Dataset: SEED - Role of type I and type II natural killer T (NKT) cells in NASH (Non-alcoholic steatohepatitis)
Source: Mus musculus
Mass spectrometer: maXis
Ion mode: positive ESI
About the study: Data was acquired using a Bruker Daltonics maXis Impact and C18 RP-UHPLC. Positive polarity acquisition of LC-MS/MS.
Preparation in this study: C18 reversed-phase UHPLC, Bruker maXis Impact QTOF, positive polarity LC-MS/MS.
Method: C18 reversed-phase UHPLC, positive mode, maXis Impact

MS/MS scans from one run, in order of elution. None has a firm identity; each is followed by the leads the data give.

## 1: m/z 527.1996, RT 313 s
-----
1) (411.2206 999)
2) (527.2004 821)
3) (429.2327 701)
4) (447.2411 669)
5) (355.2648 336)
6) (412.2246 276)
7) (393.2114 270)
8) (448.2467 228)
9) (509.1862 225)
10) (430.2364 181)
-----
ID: Neutral losses: SO3 to 447.2411. Candidate ion formulas, none certain: C23H35N4O6S2+ (85% of fragment height).

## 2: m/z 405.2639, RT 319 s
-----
1) (369.2419 999) (C24H33O3+ (2 H2O lost))
2) (268.1817 428) (C19H24O+•)
3) (351.2319 316) (C24H31O2+ (3 H2O lost))
4) (209.1325 294) (C16H17+)
5) (405.2628 246) (C24H37O5+ (precursor))
6) (241.1595 238) (C17H21O+)
7) (227.1438 231) (C16H19O+)
8) (370.2465 231)
9) (97.0649 220) (C6H9O+)
10) (183.1171 165) (C14H15+)
-----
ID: Tentatively 7alpha,12alpha-dihydroxy-3-oxochol-4-en-24-oate, CC(CCC(=O)O)C1CCC2C3C(O)CC4=CC(=O)CCC4(C)C3CC(O)C12C or a related isomer (C24H36O5, [M+H]+).
Ranked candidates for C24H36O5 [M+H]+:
  7alpha,12alpha-dihydroxy-3-oxochol-4-en-24-oate, CC(CCC(=O)O)C1CCC2C3C(O)CC4=CC(=O)CCC4(C)C3CC(O)C12C (0.36)
  3alpha,12alpha-Dihydroxy-6-oxo-5beta-chol-7-en-24-oic Acid, CC(CCC(=O)O)C1CCC2C3=CC(=O)C4CC(O)CCC4(C)C3CC(O)C21C (0.12)
  other (0.52)

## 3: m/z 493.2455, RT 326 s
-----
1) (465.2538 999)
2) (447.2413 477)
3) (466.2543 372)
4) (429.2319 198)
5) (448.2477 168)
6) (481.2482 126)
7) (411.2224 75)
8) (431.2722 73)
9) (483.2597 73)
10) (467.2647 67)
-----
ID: Neutral losses: CH2O2 to 447.2413, CH2O2 + H2O to 429.2319.

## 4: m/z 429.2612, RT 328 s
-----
1) (429.2618 999) (C24H38NaO5+ (precursor))
2) (427.2116 113)
3) (353.2504 104) (C24H33O2+ (H5NaO3 lost))
4) (355.2613 52) (C22H36NaO2+ (C2H2O3 lost))
5) (427.2487 49)
6) (133.1003 43) (C10H13+)
7) (159.1183 42)
8) (354.2488 40)
9) (413.3059 34)
10) (335.2336 32) (C22H32NaO+ (C2H6O4 lost))
-----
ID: Ion formula C24H38NaO5+; adduct and structure open.

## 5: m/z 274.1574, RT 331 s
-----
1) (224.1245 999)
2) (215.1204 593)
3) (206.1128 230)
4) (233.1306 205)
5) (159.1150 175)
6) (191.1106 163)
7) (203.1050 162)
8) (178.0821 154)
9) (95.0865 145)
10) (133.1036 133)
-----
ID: By mass alone: 95.0865 C7H11+.

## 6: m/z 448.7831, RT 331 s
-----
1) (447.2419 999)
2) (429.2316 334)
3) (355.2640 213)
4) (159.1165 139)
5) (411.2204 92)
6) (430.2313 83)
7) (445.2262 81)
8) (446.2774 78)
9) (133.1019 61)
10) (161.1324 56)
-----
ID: By mass alone: 161.1324 C12H17+, 159.1165 C12H15+, 133.1019 C10H13+.

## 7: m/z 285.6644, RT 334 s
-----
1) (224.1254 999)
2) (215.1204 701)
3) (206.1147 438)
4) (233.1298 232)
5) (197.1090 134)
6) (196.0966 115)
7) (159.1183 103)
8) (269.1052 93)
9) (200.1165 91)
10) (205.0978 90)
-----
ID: Unknown.

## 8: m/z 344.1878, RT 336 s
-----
1) (239.1470 999) (C14H23OS+)
2) (222.1862 282) (C14H24NO+)
3) (139.0227 122)
4) (240.1472 116)
5) (280.1717 106) (C16H26NOS+ (CH2O2 + H2O lost))
6) (155.1431 104) (C10H19O+)
7) (240.1954 102) (C14H26NO2+)
8) (95.0867 97) (C7H11+)
9) (223.1678 94)
10) (344.1880 83) (C17H30NO4S+ (precursor))
-----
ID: Best ion formula, uncertain: C17H30NO4S+.

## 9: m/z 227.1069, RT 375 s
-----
1) (166.0770 999) (C13H10+•)
2) (165.0702 832) (C13H9+ (C2H6O2 lost))
3) (194.0721 831) (C14H10O+•)
4) (167.0855 626) (C13H11+ (C2H4O2 lost))
5) (121.0653 565) (C8H9O+)
6) (91.0547 561) (C7H7+)
7) (212.0824 500) (C14H12O2+•)
8) (152.0623 491) (C12H8+•)
9) (178.0760 460)
10) (177.0694 451) (C14H9+ (CH6O2 lost))
-----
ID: Tentatively Pinosylvin methyl ether, COc1cc(O)cc(C=Cc2ccccc2)c1 (C15H14O2, [M+H]+). Class: Stilbenes.
Ranked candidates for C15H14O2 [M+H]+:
  Pinosylvin methyl ether, COc1cc(O)cc(C=Cc2ccccc2)c1 (0.62)
  5-methoxy-2-[(E)-2-phenylethenyl]phenol, COc1ccc(C=Cc2ccccc2)c(O)c1 (0.06)
  other (0.32)

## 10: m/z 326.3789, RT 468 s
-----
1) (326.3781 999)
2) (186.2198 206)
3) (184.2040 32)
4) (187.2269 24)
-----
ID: Ion formula C22H48N+; adduct and structure open. A better scan would help confirm this.

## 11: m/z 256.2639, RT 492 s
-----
1) (256.2633 999) (C16H34NO+ (precursor))
2) (102.0923 117) (C5H12NO+)
3) (88.0765 101) (C4H10NO+)
4) (130.1235 50) (C7H16NO+)
5) (116.1053 32)
6) (158.1539 24) (C9H20NO+ (C7H14 lost))
7) (74.0600 17) (C3H8NO+)
8) (81.0688 14)
-----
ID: [M+H]+ of C16H33NO; probably amylamine-C11:0, CCCCCCCCCCC(=O)NCCCCC or a near isomer. Class: Fatty Acyls.

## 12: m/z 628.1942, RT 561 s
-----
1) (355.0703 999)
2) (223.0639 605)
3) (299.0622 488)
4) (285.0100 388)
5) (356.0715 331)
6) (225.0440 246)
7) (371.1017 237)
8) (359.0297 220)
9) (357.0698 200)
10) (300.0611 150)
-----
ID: Likely siloxane background ion.

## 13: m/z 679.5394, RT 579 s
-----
1) (538.5206 999) (C34H68NO3+)
2) (539.5229 399)
3) (326.3053 125) (C20H40NO2+)
4) (540.5253 62)
5) (520.5138 51)
6) (327.3066 37)
7) (308.2975 35)
8) (266.2849 25)
9) (521.5124 20)
-----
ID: A weak lead: PE-Cer 34:0;O3, C36H75N2O7P, [M+H]+.

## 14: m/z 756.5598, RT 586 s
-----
1) (756.5604 999) (C40H79NNaO10+ (precursor))
2) (175.1336 8) (C9H19O3+)
3) (117.0911 7) (C6H13O2+)
4) (576.4980 6) (C34H67NNaO4+)
-----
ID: Best ion formula, uncertain: C40H79NNaO10+.

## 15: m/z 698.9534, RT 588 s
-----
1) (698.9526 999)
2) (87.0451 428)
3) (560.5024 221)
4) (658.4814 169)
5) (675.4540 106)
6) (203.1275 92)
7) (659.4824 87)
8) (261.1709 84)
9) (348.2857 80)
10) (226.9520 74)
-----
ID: Likely siloxane background ion. A better scan would help confirm this.

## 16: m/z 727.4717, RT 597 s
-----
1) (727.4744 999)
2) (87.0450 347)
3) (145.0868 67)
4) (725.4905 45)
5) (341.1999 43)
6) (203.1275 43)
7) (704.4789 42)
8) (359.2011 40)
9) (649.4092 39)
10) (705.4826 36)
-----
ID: By mass alone: 145.0868 C7H13O3+, 87.0450 C4H7O2+.

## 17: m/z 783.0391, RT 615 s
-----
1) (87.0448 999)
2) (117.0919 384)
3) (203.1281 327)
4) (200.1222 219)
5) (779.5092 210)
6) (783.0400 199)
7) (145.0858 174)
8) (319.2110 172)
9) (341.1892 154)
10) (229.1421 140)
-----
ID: By mass alone: 117.0919 C6H13O2+, 87.0448 C4H7O2+.

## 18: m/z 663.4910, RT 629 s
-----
1) (663.4904 999) (C36H68N2NaO7+ (precursor))
2) (576.4615 172)
3) (577.4610 82) (C34H61N2O5+ (C2H7NaO2 lost))
4) (421.2743 74)
5) (645.4851 62) (C36H66N2NaO6+ (H2O lost))
6) (422.2715 48)
7) (435.2802 40)
8) (661.4576 36)
9) (594.5143 35) (C36H68NO5+ (NNaO2 lost))
-----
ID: Tentatively Topostin D (D640), CCCCCCCCCCCCCC(CC(=O)NCC(=O)NC(CO)C(=O)O)OC(=O)CCCCCCCCCCCC(C)C or a related isomer (C36H68N2O7, [M+Na]+). Class: Carboxylic acids and derivatives. A better scan would help confirm this.
Ranked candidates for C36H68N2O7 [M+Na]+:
  CC(C)CCCCCCCCCCCC(=O)OC(CCCCCCCCCCC(C)C)CC(=O)NCC(=O)NC(CO)C(=O)O (0.25)
  Topostin D (D640), CCCCCCCCCCCCCC(CC(=O)NCC(=O)NC(CO)C(=O)O)OC(=O)CCCCCCCCCCCC(C)C (0.05)
  CC(C)CCCCCCCCCCCC(CC(=O)NCC(=O)NC(CO)C(=O)O)OC(=O)CCCCCCCCCCC(C)C (in silico) (0.05)
  CCCCCCCCCCCCCC(=O)OC(CCCCCCCC)CCCCCCCC(=O)NCC(=O)NC(CO)C(=O)O (0.04)
  NAGlySer 15:0/16:0, CCCCCCCCCCCCCCC(=O)OC(CCCCCCCC)CCCCCCC(=O)NCC(=O)NC(CO)C(=O)O (0.03)
  other (0.58)

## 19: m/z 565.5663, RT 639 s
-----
1) (282.2786 999) (C18H36NO+)
2) (310.3110 995) (C20H40NO+)
3) (299.3072 412) (C18H39N2O+)
4) (327.3375 286) (C20H43N2O+)
5) (283.2821 277)
6) (309.3280 255) (C20H41N2+)
7) (281.2956 208) (C18H37N2+)
8) (311.3154 200)
9) (158.9650 129)
10) (565.5630 110) (C36H73N2O2+ (precursor))
-----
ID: [M+H]+ of C36H72N2O2; probably N-[2-(hexadecanoylamino)ethyl]octadecanamide, CCCCCCCCCCCCCCCCCC(=O)NCCNC(=O)CCCCCCCCCCCCCCC or a near isomer.
Ranked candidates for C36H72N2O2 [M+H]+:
  N-[2-(hexadecanoylamino)ethyl]octadecanamide, CCCCCCCCCCCCCCCCCC(=O)NCCNC(=O)CCCCCCCCCCCCCCC (0.73)
  other (0.27)

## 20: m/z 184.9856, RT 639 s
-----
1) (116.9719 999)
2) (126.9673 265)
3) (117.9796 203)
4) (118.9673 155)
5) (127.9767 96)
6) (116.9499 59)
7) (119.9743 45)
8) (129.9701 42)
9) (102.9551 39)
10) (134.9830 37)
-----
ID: Likely inorganic or metal-containing ion.

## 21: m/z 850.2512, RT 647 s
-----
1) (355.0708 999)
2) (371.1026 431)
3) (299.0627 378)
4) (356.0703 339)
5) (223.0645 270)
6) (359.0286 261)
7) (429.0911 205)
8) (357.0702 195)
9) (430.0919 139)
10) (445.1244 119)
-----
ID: Likely siloxane background ion.

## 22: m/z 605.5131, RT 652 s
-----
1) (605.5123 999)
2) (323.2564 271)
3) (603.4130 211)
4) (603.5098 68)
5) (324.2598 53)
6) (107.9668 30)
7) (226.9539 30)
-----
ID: Best ion formula, uncertain: C36H70NaO5+. Another ion of the same compound would help confirm this.

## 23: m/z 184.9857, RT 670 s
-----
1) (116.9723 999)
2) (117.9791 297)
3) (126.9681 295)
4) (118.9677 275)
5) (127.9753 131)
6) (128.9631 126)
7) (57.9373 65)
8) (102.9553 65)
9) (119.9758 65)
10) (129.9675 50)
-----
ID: Likely inorganic or metal-containing ion.

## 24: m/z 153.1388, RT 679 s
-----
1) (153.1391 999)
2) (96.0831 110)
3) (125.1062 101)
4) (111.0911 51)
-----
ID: Best ion formula, uncertain: C9H17N2+. A better scan would help confirm this.

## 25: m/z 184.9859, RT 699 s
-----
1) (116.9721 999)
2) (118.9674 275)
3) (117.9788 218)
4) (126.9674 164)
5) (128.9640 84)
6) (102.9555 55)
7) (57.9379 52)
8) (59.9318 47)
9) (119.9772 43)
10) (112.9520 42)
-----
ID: Likely inorganic or metal-containing ion.

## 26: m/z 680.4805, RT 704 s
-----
1) (551.3282 999) (C34H48O4P+)
2) (607.3917 953) (C38H56O4P+ (C4H11N lost))
3) (495.2671 831) (C30H40O4P+)
4) (663.4547 587) (C42H64O4P+ (NH3 lost))
5) (608.3943 470)
6) (552.3315 438)
7) (496.2690 315)
8) (664.4556 285)
9) (439.2049 204) (C26H32O4P+)
10) (677.4117 134)
-----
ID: [M+NH4]+ of C42H63O4P, probably Tris(2,4-di-tert-butylphenyl)phosphate, CC(C)(C)c1ccc(OP(=O)(Oc2ccc(C(C)(C)C)cc2C(C)(C)C)Oc2ccc(C(C)(C)C)cc2C(C)(C)C)c(C(C)(C)C)c1. Class: Organic phosphoric acids and derivatives.
Ranked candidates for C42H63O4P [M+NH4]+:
  Tris(2,4-di-tert-butylphenyl)phosphate, CC(C)(C)c1ccc(OP(=O)(Oc2ccc(C(C)(C)C)cc2C(C)(C)C)Oc2ccc(C(C)(C)C)cc2C(C)(C)C)c(C(C)(C)C)c1 (0.83)
  other (0.17)

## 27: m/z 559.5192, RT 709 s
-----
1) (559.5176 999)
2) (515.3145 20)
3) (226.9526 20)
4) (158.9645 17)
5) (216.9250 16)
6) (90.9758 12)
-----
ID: Ion formula C34H68N2NaO2+; adduct and structure open. Another ion of the same compound would help confirm this.

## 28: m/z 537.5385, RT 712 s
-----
1) (282.2800 999) (C18H36NO+)
2) (283.2836 194)
3) (281.2950 168) (C18H37N2+)
4) (299.3057 166) (C18H39N2O+)
5) (300.3085 60)
6) (537.5332 38) (C34H69N2O2+ (precursor))
7) (284.2853 25)
8) (158.9654 22)
9) (90.9763 21)
-----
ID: Tentatively N-[2-(hexadecanoylamino)ethyl]hexadecanamide, CCCCCCCCCCCCCCCC(=O)NCCNC(=O)CCCCCCCCCCCCCCC or a related isomer (C34H68N2O2, [M+H]+). Class: Fatty Acyls.
Ranked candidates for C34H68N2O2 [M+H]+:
  N-[2-(hexadecanoylamino)ethyl]hexadecanamide, CCCCCCCCCCCCCCCC(=O)NCCNC(=O)CCCCCCCCCCCCCCC (0.68)
  other (0.32)

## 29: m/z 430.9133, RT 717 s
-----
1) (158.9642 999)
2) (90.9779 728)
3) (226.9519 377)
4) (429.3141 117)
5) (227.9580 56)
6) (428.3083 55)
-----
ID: Likely inorganic or metal-containing ion.

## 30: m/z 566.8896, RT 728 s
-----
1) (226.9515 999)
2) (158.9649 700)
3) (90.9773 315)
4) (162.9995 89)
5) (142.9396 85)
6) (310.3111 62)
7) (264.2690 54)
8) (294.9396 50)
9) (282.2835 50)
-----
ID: Likely inorganic or metal-containing ion.

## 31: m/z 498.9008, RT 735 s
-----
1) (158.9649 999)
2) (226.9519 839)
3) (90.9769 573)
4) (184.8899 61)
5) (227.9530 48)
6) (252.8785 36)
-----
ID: Probably not a sample metabolite as such: salt cluster ion, C7H3O10F6Na6+.

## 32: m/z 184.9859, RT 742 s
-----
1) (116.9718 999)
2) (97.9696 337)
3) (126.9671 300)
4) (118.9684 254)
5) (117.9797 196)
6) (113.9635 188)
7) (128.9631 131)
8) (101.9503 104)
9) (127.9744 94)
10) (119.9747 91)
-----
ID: Likely inorganic or metal-containing ion.
